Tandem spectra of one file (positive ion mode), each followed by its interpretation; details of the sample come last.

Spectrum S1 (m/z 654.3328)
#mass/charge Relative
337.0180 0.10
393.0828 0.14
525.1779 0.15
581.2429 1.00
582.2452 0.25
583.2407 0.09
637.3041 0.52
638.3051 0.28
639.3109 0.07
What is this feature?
Best ion formula, uncertain: C33H54NO8P2+. The call may need more than this one scan. Confidence 0.58. Observed at 8.8 min.
Chance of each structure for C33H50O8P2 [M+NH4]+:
0.30 CC(C)(C)c1ccc(OP2(=O)OCC3(CO2)COP(=O)(Oc2ccc(C(C)(C)C)cc2C(C)(C)C)OC3)c(C(C)(C)C)c1
0.70 not listed
Peaks:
525.1779 C25H35O8P2+ loss of C8H19N
581.2429 C29H43O8P2+ loss of C4H11N
637.3041 C33H51O8P2+ loss of NH3

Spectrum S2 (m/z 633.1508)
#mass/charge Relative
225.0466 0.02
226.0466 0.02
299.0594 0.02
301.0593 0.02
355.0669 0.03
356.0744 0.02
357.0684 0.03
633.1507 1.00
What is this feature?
Reads as siloxane background ion. Confidence 0.95. Observed at 9.5 min.

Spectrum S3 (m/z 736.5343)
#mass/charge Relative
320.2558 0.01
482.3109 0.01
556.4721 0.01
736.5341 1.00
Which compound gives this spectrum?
Best ion formula, uncertain: C40H75NNaO9+. This scan alone may not settle the call. Confidence 0.73. Observed at 9.9 min.
Peaks:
320.2558 C18H35NNaO2+
482.3109 C26H44NO7+
736.5341 precursor

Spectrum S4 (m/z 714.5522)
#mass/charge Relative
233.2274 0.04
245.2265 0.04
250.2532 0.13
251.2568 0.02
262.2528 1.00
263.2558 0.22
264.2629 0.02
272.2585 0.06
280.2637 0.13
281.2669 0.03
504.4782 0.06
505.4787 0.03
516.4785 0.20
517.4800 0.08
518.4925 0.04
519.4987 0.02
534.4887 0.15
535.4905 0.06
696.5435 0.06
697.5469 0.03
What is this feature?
A weak lead: HexCer 34:2;O3, C40H75NO9, [M+H]+. Confidence 0.53. Observed at 9.9 min.
Peaks:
250.2532 C17H32N+
262.2528 C18H32N+
272.2585 C16H34NO2+
280.2637 C18H34NO+
504.4782 C33H62NO2+
516.4785 C34H62NO2+ loss of C6H14O7
518.4925 C34H64NO2+ loss of C6H12O7
534.4887 C34H64NO3+ loss of C6H12O6

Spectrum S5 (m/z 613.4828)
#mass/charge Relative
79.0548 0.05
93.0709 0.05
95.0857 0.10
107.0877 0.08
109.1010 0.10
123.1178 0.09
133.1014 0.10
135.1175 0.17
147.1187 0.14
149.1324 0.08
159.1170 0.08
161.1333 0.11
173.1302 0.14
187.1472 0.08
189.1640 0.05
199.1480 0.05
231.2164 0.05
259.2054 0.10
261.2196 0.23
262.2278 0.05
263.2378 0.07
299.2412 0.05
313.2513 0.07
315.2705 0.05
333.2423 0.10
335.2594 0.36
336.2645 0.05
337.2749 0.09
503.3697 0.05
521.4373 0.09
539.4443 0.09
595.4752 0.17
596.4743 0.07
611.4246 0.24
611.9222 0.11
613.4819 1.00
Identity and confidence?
Composition C39H65O5+; not identified further. This scan alone may not settle the call. Observed at 10.1 min.

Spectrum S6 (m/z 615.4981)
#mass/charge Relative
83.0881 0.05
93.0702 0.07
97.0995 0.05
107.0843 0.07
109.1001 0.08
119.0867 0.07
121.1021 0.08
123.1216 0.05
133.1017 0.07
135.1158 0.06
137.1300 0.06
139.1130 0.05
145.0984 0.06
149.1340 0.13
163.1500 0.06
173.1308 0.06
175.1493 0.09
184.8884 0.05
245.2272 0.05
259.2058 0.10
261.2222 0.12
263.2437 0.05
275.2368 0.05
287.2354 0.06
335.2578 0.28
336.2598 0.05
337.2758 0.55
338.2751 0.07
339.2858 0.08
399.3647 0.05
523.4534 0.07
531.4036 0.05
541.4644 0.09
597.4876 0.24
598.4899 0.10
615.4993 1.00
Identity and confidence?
Composition C39H67O5+; not identified further. This scan alone may not settle the call. Observed at 10.4 min.

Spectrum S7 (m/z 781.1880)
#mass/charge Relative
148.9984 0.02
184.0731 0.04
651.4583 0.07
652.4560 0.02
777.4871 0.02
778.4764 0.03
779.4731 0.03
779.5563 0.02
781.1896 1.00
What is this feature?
Reads as siloxane background ion. This scan alone may not settle the call. Confidence 0.93. Observed at 10.5 min.

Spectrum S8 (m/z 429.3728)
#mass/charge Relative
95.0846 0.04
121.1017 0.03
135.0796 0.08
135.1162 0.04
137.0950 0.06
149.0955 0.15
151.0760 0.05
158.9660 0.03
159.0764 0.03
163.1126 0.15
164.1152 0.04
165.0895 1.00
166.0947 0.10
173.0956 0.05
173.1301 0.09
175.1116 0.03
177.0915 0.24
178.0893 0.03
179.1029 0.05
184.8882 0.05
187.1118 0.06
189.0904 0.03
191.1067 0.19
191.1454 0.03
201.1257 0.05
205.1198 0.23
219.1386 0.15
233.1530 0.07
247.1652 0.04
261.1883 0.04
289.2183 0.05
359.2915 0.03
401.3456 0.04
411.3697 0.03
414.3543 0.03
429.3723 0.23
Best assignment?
Composition C29H49O2+; not identified further. This scan alone may not settle the call. Observed at 10.6 min.

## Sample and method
Source given for the study: food metagenome
Mass spectrometer: maXis
Study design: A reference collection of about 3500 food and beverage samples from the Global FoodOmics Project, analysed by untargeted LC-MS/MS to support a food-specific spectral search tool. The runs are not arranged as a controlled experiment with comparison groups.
Extract: ethanol
Material: food and beverage
Method: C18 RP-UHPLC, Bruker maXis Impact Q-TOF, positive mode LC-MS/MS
Study: Global Foodomics dataset 3500
Accession: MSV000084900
